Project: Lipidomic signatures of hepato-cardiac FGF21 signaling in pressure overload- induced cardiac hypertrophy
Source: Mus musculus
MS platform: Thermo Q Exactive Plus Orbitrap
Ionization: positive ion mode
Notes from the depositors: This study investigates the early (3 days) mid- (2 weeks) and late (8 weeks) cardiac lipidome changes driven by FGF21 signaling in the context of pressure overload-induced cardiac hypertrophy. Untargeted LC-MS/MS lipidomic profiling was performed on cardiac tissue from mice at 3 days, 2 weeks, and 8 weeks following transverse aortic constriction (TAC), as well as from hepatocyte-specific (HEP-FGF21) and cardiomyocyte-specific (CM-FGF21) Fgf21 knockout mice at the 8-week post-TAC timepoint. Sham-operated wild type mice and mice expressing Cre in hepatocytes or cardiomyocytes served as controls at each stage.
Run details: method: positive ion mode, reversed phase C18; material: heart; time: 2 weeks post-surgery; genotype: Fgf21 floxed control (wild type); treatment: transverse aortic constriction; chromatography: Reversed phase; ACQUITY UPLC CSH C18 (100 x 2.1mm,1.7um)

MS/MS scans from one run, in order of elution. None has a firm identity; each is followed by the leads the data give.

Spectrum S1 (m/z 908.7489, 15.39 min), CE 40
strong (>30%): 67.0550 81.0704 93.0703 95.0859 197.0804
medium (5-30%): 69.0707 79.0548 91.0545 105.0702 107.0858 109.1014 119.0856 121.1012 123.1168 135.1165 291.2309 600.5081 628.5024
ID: Tentative composition C58H100NO6+.

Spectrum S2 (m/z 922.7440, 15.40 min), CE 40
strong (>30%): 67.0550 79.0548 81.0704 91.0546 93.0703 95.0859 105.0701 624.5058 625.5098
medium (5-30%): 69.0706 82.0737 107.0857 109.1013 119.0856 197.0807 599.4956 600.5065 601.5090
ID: Fragments with one fitting formula: 119.0856 C9H11+, 109.1013 C8H13+, 107.0857 C8H11+, 105.0701 C8H9+, 95.0859 C7H11+, 93.0703 C7H9+, 91.0546 C7H7+, 81.0704 C6H9+, 79.0548 C6H7+, 69.0706 C5H9+, 67.0550 C5H7+. The spectrum may be mixed.

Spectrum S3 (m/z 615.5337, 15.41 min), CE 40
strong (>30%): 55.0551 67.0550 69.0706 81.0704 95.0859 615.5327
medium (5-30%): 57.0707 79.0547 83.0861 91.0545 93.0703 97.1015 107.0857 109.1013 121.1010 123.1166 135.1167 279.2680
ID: Tentative composition C40H71O4+.
Peaks:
m/z 615.5327 C40H71O4+ precursor
m/z 279.2680 C19H35O+
m/z 135.1167 C10H15+
m/z 123.1166 C9H15+
m/z 121.1010 C9H13+
m/z 109.1013 C8H13+
m/z 107.0857 C8H11+
m/z 97.1015 C7H13+
m/z 95.0859 C7H11+
m/z 93.0703 C7H9+
m/z 91.0545 C7H7+
m/z 83.0861 C6H11+
m/z 81.0704 C6H9+
m/z 79.0547 C6H7+
m/z 69.0706 C5H9+
m/z 67.0550 C5H7+
m/z 57.0707 C4H9+
m/z 55.0551 C4H7+

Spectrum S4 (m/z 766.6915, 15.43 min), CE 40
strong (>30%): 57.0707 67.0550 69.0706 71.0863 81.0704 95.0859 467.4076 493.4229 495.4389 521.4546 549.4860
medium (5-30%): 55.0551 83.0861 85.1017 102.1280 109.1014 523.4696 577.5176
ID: Ion formula C47H92NO6+; adduct and structure open. Likely class: Glycerolipids.
Peaks:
m/z 577.5176 C37H69O4+ loss of C10H23NO2
m/z 549.4860 C35H65O4+
m/z 109.1014 C8H13+
m/z 95.0859 C7H11+
m/z 85.1017 C6H13+
m/z 83.0861 C6H11+
m/z 81.0704 C6H9+
m/z 71.0863 C5H11+
m/z 69.0706 C5H9+
m/z 67.0550 C5H7+
m/z 57.0707 C4H9+
m/z 55.0551 C4H7+

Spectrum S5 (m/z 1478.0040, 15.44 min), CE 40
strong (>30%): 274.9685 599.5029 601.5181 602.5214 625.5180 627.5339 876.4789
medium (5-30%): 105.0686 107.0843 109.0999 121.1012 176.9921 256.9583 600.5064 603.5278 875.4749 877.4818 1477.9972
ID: Tentative composition C81H146NaO17P2+. The selected precursor is its M+2 isotope peak.

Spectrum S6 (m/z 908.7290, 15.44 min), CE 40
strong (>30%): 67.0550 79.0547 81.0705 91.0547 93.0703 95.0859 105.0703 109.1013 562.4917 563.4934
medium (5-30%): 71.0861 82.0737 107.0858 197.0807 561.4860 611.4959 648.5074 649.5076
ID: Fragments with one fitting formula: 109.1013 C8H13+, 107.0858 C8H11+, 105.0703 C8H9+, 95.0859 C7H11+, 93.0703 C7H9+, 91.0547 C7H7+, 81.0705 C6H9+, 79.0547 C6H7+, 71.0861 C5H11+, 67.0550 C5H7+. The spectrum may be mixed.

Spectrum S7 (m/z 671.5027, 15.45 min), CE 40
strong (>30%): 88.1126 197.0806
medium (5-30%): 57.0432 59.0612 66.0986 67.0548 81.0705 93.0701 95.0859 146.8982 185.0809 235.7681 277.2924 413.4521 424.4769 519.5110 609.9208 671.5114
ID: Tentative composition C43H68NaO4+. This ion alone may not settle the call.
Peaks:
m/z 197.0806 C10H13O4+
m/z 185.0809 C9H13O4+
m/z 95.0859 C7H11+
m/z 93.0701 C7H9+
m/z 81.0705 C6H9+
m/z 67.0548 C5H7+

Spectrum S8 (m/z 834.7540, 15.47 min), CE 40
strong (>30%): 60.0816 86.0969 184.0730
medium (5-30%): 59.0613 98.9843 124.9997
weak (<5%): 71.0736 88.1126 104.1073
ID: Fragments with one fitting formula: 86.0969 C5H12N+, 60.0816 C3H10N+, 59.0613 C2H7N2+.

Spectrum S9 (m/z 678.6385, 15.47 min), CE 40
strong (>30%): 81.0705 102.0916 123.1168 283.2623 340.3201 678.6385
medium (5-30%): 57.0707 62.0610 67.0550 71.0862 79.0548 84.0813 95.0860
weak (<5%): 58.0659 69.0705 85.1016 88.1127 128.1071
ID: Ranked ion formulas (unconfirmed): C43H84NO4+ (100% of fragment height). If C43H84NO4+: assigned ions: 340.3201 C21H42NO2+, 283.2623 C18H35O2+, 123.1168 C9H15+, 95.0860 C7H11+, 81.0705 C6H9+, 79.0548 C6H7+, 71.0862 C5H11+, 69.0705 C5H9+, 67.0550 C5H7+, 57.0707 C4H9+.

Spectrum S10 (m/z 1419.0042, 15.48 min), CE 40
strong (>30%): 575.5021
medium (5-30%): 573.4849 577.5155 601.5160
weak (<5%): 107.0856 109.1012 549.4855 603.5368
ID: Ion formula C77H146NO17P2+; adduct and structure open. Some main peaks are unassigned, so the spectrum may be mixed.

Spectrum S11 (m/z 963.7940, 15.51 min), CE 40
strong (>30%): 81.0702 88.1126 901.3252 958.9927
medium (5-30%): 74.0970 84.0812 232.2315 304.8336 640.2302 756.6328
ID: Fragments with one fitting formula: 88.1126 C5H14N+, 84.0812 C5H10N+, 81.0702 C6H9+, 74.0970 C4H12N+. The spectrum may be mixed.

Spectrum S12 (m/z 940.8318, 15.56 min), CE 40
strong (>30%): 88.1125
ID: Tentative composition C60H110NO6+. Likely class: Glycerolipids.

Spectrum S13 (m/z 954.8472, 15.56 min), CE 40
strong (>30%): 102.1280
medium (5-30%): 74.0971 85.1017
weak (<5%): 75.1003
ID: Tentative composition C61H112NO6+.
Peaks:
m/z 85.1017 C6H13+

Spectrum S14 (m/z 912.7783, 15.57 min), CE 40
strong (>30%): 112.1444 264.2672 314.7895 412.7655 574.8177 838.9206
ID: Tentative composition C58H104NO6+. The selected precursor is its M+2 isotope peak. The spectrum may be mixed.

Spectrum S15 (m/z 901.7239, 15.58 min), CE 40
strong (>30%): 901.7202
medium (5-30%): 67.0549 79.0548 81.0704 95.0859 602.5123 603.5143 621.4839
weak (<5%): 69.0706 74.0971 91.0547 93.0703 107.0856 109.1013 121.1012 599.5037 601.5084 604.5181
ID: Fragments with one fitting formula: 121.1012 C9H13+, 109.1013 C8H13+, 107.0856 C8H11+, 95.0859 C7H11+, 93.0703 C7H9+, 91.0547 C7H7+, 81.0704 C6H9+, 79.0548 C6H7+, 74.0971 C4H12N+, 69.0706 C5H9+, 67.0549 C5H7+.

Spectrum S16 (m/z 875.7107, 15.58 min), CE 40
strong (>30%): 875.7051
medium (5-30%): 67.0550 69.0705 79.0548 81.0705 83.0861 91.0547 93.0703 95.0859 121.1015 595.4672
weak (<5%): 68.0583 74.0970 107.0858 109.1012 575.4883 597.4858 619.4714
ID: Fragments with one fitting formula: 121.1015 C9H13+, 109.1012 C8H13+, 107.0858 C8H11+, 95.0859 C7H11+, 93.0703 C7H9+, 91.0547 C7H7+, 83.0861 C6H11+, 81.0705 C6H9+, 79.0548 C6H7+, 74.0970 C4H12N+, 69.0705 C5H9+, 67.0550 C5H7+.

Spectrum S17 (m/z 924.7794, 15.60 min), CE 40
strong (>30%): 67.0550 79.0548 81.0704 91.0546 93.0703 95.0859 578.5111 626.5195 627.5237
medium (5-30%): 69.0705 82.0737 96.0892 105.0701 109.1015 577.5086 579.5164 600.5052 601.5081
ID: Fragments with one fitting formula: 109.1015 C8H13+, 105.0701 C8H9+, 95.0859 C7H11+, 93.0703 C7H9+, 91.0546 C7H7+, 81.0704 C6H9+, 79.0548 C6H7+, 69.0705 C5H9+, 67.0550 C5H7+. The spectrum may be mixed.

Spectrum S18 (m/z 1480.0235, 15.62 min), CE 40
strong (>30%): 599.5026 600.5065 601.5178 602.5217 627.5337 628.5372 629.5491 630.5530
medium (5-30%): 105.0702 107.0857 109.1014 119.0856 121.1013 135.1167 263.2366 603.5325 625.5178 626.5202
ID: Ion formula C83H149O17P2+; adduct and structure open. A better scan would help confirm this. Some main peaks are unassigned, so the spectrum may be mixed.

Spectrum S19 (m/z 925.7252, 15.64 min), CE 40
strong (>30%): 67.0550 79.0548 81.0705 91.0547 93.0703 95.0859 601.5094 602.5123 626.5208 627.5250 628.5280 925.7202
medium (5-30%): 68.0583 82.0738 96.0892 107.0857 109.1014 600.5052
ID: Fragments with one fitting formula: 109.1014 C8H13+, 107.0857 C8H11+, 95.0859 C7H11+, 93.0703 C7H9+, 91.0547 C7H7+, 81.0705 C6H9+, 79.0548 C6H7+, 67.0550 C5H7+. The spectrum may be mixed.

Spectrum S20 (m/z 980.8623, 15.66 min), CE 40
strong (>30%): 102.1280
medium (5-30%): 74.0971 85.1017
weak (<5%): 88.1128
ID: Tentative composition C63H114NO6+.
Peaks:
m/z 85.1017 C6H13+

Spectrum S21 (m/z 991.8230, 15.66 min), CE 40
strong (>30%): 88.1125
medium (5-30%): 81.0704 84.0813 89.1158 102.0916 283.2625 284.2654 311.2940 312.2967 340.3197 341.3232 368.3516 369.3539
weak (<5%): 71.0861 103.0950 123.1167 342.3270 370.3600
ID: Fragments with one fitting formula: 88.1125 C5H14N+, 84.0813 C5H10N+, 81.0704 C6H9+. The spectrum may be mixed.

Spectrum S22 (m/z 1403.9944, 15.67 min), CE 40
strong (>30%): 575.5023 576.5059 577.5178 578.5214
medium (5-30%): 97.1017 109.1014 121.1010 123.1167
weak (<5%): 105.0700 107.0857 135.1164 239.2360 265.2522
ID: Ion formula C77H145O17P2+; adduct and structure open. Some main peaks are unassigned, so the spectrum may be mixed.

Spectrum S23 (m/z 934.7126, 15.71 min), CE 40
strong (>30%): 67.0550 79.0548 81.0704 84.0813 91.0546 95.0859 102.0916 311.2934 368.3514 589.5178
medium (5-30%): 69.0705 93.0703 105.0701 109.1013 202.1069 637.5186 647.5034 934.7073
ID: Fragments with one fitting formula: 109.1013 C8H13+, 105.0701 C8H9+, 95.0859 C7H11+, 93.0703 C7H9+, 91.0546 C7H7+, 84.0813 C5H10N+, 81.0704 C6H9+, 79.0548 C6H7+, 69.0705 C5H9+, 67.0550 C5H7+. The spectrum may be mixed.

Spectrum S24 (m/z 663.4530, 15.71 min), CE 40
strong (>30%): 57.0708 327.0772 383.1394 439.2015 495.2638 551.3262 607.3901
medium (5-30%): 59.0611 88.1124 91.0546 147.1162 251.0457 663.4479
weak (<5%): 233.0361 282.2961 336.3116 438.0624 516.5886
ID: Tentative composition C42H64O4P+. This spectrum alone may not be enough to confirm it.
Peaks:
m/z 663.4479 C42H64O4P+ precursor
m/z 607.3901 C38H56O4P+ loss of C4H8
m/z 383.1394 C22H24O4P+
m/z 327.0772 C18H16O4P+
m/z 91.0546 C7H7+
m/z 57.0708 C4H9+
Candidates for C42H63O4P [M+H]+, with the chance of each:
Tris(2,4-di-tert-butylphenyl)phosphate, CC(C)(C)c1ccc(OP(=O)(Oc2ccc(C(C)(C)C)cc2C(C)(C)C)Oc2ccc(C(C)(C)C)cc2C(C)(C)C)c(C(C)(C)C)c1 0.30
tris(3,5-ditert-butylphenyl) phosphate, CC(C)(C)c1cc(OP(=O)(Oc2cc(C(C)(C)C)cc(C(C)(C)C)c2)Oc2cc(C(C)(C)C)cc(C(C)(C)C)c2)cc(C(C)(C)C)c1 0.03
other 0.67

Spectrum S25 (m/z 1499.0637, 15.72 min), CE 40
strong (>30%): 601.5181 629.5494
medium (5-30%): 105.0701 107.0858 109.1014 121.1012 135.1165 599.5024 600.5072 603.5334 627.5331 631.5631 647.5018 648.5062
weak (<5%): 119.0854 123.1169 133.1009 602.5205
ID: Tentative composition C83H154NO17P2+. Some main peaks are unassigned, so the spectrum may be mixed.
